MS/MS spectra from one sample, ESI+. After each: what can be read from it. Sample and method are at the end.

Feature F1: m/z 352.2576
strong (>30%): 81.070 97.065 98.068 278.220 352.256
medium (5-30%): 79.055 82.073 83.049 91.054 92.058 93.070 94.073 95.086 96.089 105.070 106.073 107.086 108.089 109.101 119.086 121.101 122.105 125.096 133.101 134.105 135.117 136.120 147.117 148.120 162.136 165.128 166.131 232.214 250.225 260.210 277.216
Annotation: Best ion formula, uncertain: C21H35O4+. The selected precursor is its M+1 isotope peak. Elutes at 12.5 min.

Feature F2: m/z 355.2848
strong (>30%): 81.070 [C6H9+] 83.086 [C6H11+] 95.086 [C7H11+] 109.101 [C8H13+] 121.101 [C9H13+] 245.227 [C18H29+] 263.237 [C18H31O+ loss of C3H8O3] 337.274 [C21H37O3+ loss of H2O]
medium (5-30%): 71.086 [C5H11+] 79.055 [C6H7+] 91.054 [C7H7+] 93.070 [C7H9+] 97.065 [C6H9O+] 97.101 [C7H13+] 99.081 [C6H11O+] 105.070 [C8H9+] 107.086 [C8H11+] 111.080 [C7H11O+] 111.117 [C8H15+] 119.086 [C9H11+] 123.117 [C9H15+] 133.101 [C10H13+] 135.117 [C10H15+] 137.133 [C10H17+] 147.117 [C11H15+] 149.133 [C11H17+] 151.148 [C11H19+] 161.133 [C12H17+] 163.148 [C12H19+] 165.164 [C12H21+] 175.148 [C13H19+] 189.164 [C14H21+] 355.285 [precursor]
weak (<5%): 95.049 [C6H7O+] 177.164 [C13H21+] 179.180 [C13H23+]
Annotation: Likely formula C21H38O4 ([M+H]+, ion C21H39O4+). Elutes at 12.5 min.

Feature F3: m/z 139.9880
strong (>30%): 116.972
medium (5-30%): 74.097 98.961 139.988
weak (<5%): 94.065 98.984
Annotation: Reads as inorganic or metal-containing ion. Elutes at 12.6 min.

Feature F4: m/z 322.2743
strong (>30%): 79.055 [C6H7+] 81.070 [C6H9+] 93.070 [C7H9+] 95.086 [C7H11+] 107.086 [C8H11+] 109.101 [C8H13+] 121.101 [C9H13+] 322.275 [precursor]
medium (5-30%): 83.086 [C6H11+] 91.054 [C7H7+] 95.049 [C6H7O+] 97.065 [C6H9O+] 105.070 [C8H9+] 117.070 [C9H9+] 119.086 [C9H11+] 123.117 [C9H15+] 131.086 [C10H11+] 133.102 [C10H13+] 135.117 [C10H15+] 137.133 [C10H17+] 145.102 [C11H13+] 147.117 [C11H15+] 149.133 [C11H17+] 159.117 [C12H15+] 161.134 [C12H17+] 163.149 [C12H19+] 173.133 [C13H17+] 177.164 [C13H21+] 187.148 214.181 [C12H24NO2+] 243.211 [C18H27+ loss of C2H9NO2] 261.222 [C18H29O+ loss of C2H7NO] 304.264 [C20H34NO+ loss of H2O] 305.248 [C20H33O2+ loss of NH3]
weak (<5%): 123.081 [C8H11O+] 186.150 [C10H20NO2+]
Annotation: A weak lead: NAE 18:3, C20H35NO2, [M+H]+. Elutes at 12.6 min.

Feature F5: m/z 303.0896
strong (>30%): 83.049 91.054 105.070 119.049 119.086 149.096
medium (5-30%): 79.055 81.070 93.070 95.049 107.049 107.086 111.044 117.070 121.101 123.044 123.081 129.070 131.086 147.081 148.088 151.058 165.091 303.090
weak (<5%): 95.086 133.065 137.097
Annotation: Formula candidates: C13H19O6S+ 0.75; C16H16ClN2O2+ 0.24. If right, neutral C13H18O6S, [M+H]+. If C13H19O6S+: peaks explained: 165.091 C10H13O2+, 151.058 C9H11S+, 149.096 C10H13O+, 147.081 C10H11O+, 137.097 C9H13O+, 133.065 C9H9O+, 131.086 C10H11+, 129.070 C10H9+, 123.081 C8H11O+, 123.044 C7H7O2+, 121.101 C9H13+, 119.086 C9H11+, 119.049 C8H7O+, 117.070 C9H9+, 111.044 C6H7O2+, 107.086 C8H11+, 107.049 C7H7O+, 105.070 C8H9+, 95.086 C7H11+, 95.049 C6H7O+, 93.070 C7H9+, 91.054 C7H7+, 83.049 C5H7O+, 81.070 C6H9+, 79.055 C6H7+. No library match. Elutes at 12.7 min.

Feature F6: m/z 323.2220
strong (>30%): 79.055 [C6H7+] 81.070 [C6H9+] 83.086 [C6H11+] 85.065 [C5H9O+] 91.055 [C7H7+] 93.070 [C7H9+] 95.086 [C7H11+] 97.065 [C6H9O+] 105.070 [C8H9+] 107.086 [C8H11+] 109.101 [C8H13+] 119.086 [C9H11+] 121.101 [C9H13+] 123.081 [C8H11O+] 125.096 [C8H13O+] 133.102 [C10H13+] 135.117 [C10H15+] 137.096 [C9H13O+] 145.101 [C11H13+] 147.117 [C11H15+] 245.191 [C17H25O+ loss of C2H6O3] 273.185 [C18H25O2+ loss of CH6O2] 291.196 [C18H27O3+ loss of CH4O] 323.222 [precursor]
medium (5-30%): 83.049 [C5H7O+] 95.049 [C6H7O+] 97.101 [C7H13+] 123.117 [C9H15+] 131.086 [C10H11+] 163.112 [C11H15O+] 171.117 [C13H15+] 175.111 [C12H15O+] 207.138 [C13H19O2+] 255.175 [C18H23O+ loss of CH8O3] 291.232 305.211 [C19H29O3+ loss of H2O]
Annotation: A weak lead: FA 18:4;O2 methyl ester, C19H30O4, [M+H]+. Elutes at 12.7 min.

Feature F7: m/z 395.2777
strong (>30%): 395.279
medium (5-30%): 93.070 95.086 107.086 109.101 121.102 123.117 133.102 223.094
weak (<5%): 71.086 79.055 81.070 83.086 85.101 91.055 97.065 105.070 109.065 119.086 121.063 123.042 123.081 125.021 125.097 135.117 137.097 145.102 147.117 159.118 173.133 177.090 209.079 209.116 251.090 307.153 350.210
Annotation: Low-mass fragments fit 173.133 C13H17+, 159.118 C12H15+, 147.117 C11H15+, 145.102 C11H13+, 137.097 C9H13O+, 135.117 C10H15+, 133.102 C10H13+, 125.097 C8H13O+, 123.117 C9H15+, 123.081 C8H11O+, 121.102 C9H13+, 119.086 C9H11+, 109.101 C8H13+, 109.065 C7H9O+, 107.086 C8H11+, 105.070 C8H9+, 97.065 C6H9O+, 95.086 C7H11+, 93.070 C7H9+, 91.055 C7H7+, 85.101 C6H13+, 83.086 C6H11+, 81.070 C6H9+, 79.055 C6H7+, 71.086 C5H11+. No confident formula. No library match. Elutes at 12.7 min.

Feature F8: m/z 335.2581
strong (>30%): 79.054 [C6H7+] 81.070 [C6H9+] 93.070 [C7H9+] 95.086 [C7H11+] 107.086 [C8H11+] 109.101 [C8H13+] 335.258 [precursor]
medium (5-30%): 83.086 [C6H11+] 91.054 [C7H7+] 95.049 [C6H7O+] 105.070 [C8H9+] 117.070 [C9H9+] 119.086 [C9H11+] 121.101 [C9H13+] 123.117 [C9H15+] 131.086 [C10H11+] 133.101 [C10H13+] 135.117 [C10H15+] 145.101 [C11H13+] 147.117 [C11H15+] 149.133 [C11H17+] 159.117 [C12H15+] 161.133 [C12H17+] 173.133 [C13H17+] 243.211 [C18H27+ loss of C3H8O3] 261.221 [C18H29O+ loss of C3H6O2]
weak (<5%): 97.065 [C6H9O+] 97.101 [C7H13+] 109.065 [C7H9O+] 123.080 [C8H11O+] 163.149 [C12H19+]
Annotation: A weak lead: MG 18:3, C21H36O4, [M+H-H2O]+. Elutes at 12.9 min.

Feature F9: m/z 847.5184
strong (>30%): 847.519 [precursor]
medium (5-30%): 81.070 [C6H9+] 85.029 [C4H5O2+] 97.029 [C5H5O2+] 351.215 [C18H32NaO5+] 519.293 [C27H44NaO8+] 569.294 [C27H46NaO11+]
weak (<5%): 73.029 [C3H5O2+] 79.055 [C6H7+] 81.034 [C5H5O+] 83.086 [C6H11+] 91.039 [C3H7O3+] 91.054 [C7H7+] 93.070 [C7H9+] 95.086 [C7H11+] 99.044 [C5H7O2+] 101.023 [C4H5O3+] 105.070 [C8H9+] 107.086 [C8H11+] 109.028 [C6H5O2+] 109.101 [C8H13+] 117.070 [C9H9+] 119.086 [C9H11+] 121.101 [C9H13+] 127.039 [C6H7O3+] 131.086 [C10H11+] 133.101 [C10H13+] 135.117 [C10H15+] 147.117 [C11H15+] 149.133 [C11H17+] 185.042 [C6H10NaO5+] 243.085 [C9H16NaO6+] 335.260 447.345 [C26H48NaO4+] 519.368
Annotation: Likely formula C45H76O13 ([M+Na]+, ion C45H76NaO13+). Elutes at 13.0 min.

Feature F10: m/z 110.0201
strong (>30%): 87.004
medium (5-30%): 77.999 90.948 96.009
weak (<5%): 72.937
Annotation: Probably not a sample metabolite as such: magnesium adduct ion, MgC2H4N3O+. Elutes at 13.0 min.

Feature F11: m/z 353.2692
strong (>30%): 79.055 [C6H7+] 81.070 [C6H9+] 93.070 [C7H9+] 95.086 [C7H11+] 107.086 [C8H11+] 109.101 [C8H13+] 121.101 [C9H13+] 135.117 [C10H15+] 261.221 [C18H29O+ loss of C3H8O3]
medium (5-30%): 83.086 [C6H11+] 91.054 [C7H7+] 105.070 [C8H9+] 117.070 [C9H9+] 119.086 [C9H11+] 123.117 [C9H15+] 131.086 [C10H11+] 133.101 [C10H13+] 137.133 [C10H17+] 145.101 [C11H13+] 147.117 [C11H15+] 149.133 [C11H17+] 159.117 [C12H15+] 161.133 [C12H17+] 163.148 [C12H19+] 173.133 [C13H17+] 187.148 [C14H19+] 243.211 [C18H27+] 335.258 [C21H35O3+ loss of H2O] 353.269 [precursor]
weak (<5%): 97.065 [C6H9O+] 97.101 [C7H13+] 177.164 [C13H21+]
Annotation: A weak lead: MG 18:3, C21H36O4, [M+H]+. Elutes at 13.0 min.

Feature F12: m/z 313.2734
strong (>30%): 71.086 [C5H11+] 313.274 [precursor]
medium (5-30%): 81.070 [C6H9+] 83.086 [C6H11+] 85.102 [C6H13+] 95.086 [C7H11+] 97.101 [C7H13+] 107.086 [C8H11+] 109.101 [C8H13+] 123.042 123.080 [C8H11O+] 123.117 [C9H15+] 137.133 [C10H17+] 181.084 183.063 239.238 [C16H31O+ loss of C3H6O2]
weak (<5%): 79.055 [C6H7+] 89.060 97.065 [C6H9O+] 101.060 [C5H9O2+] 103.076 [C5H11O2+] 109.065 [C7H9O+] 111.081 [C7H11O+] 121.101 [C9H13+] 125.021 137.058 149.132 169.087 195.100 195.138 197.078 209.079 211.130 257.085 257.248 [C16H33O2+ loss of C3H4O] 268.155
Annotation: Likely the lipid MG 16:0 (C19H38O4, [M+H-H2O]+). Elutes at 13.1 min.

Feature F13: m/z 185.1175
strong (>30%): 83.086 [C6H11+] 97.101 [C7H13+ loss of C3H4O3] 107.086 [C8H11+ loss of C2H6O3] 125.096 [C8H13O+ loss of C2H4O2]
medium (5-30%): 79.055 [C6H7+] 81.070 [C6H9+] 83.049 [C5H7O+] 93.070 [C7H9+ loss of C3H8O3] 116.972 135.081 [C9H11O+ loss of CH6O2]
weak (<5%): 91.054 [C7H7+ loss of C3H10O3]
Annotation: [M+H-H2O]+ of C10H18O4; best candidate, uncertain: COC(=O)CCCCCCCC(=O)O. Elutes at 13.1 min.
Candidates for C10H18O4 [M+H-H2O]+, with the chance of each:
COC(=O)CCCCCCCC(=O)O, p=0.60
Sebacic acid, O=C(O)CCCCCCCCC(=O)O, p=0.06
something else, p=0.34

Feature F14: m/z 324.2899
strong (>30%): 81.070 [C6H9+] 95.086 [C7H11+] 109.101 [C8H13+] 324.290 [precursor]
medium (5-30%): 79.055 [C6H7+] 83.086 [C6H11+] 91.054 [C7H7+] 93.070 [C7H9+] 97.065 [C6H9O+] 97.101 [C7H13+] 105.070 [C8H9+] 107.086 [C8H11+] 119.086 [C9H11+] 121.101 [C9H13+] 123.117 [C9H15+] 133.101 [C10H13+] 135.117 [C10H15+] 137.133 [C10H17+] 147.117 [C11H15+] 161.133 [C12H17+] 163.148 [C12H19+] 175.149 [C13H19+] 245.227 [C18H29+ loss of C2H9NO2] 263.237 [C18H31O+ loss of C2H7NO] 306.279 [C20H36NO+ loss of H2O] 307.263 [C20H35O2+ loss of NH3]
weak (<5%): 98.060 [C5H8NO+] 149.133 [C11H17+]
Annotation: Likely formula C20H37NO2 ([M+H]+, ion C20H38NO2+). Elutes at 13.2 min.

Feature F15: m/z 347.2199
strong (>30%): 329.209 [C19H30NaO3+ loss of H2O] 347.220 [precursor]
medium (5-30%): 209.115 [C10H18NaO3+]
Annotation: Best ion formula, uncertain: C19H32NaO4+. Elutes at 13.2 min.

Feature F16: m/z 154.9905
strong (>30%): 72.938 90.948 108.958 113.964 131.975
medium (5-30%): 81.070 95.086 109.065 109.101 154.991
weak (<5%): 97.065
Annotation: Reads as inorganic or metal-containing ion. Elutes at 13.2 min.

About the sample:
Study organism: Solanum lycopersicum
Mass spectrometer: Q Exactive
Study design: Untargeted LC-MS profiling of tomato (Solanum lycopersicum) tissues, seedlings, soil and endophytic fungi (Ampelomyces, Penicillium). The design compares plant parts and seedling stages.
Extract: methanol-water (1:1)
Method: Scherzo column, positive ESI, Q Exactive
Project: Tomato Endophyte Positive Mode
Tags: Tomato, Endophyte
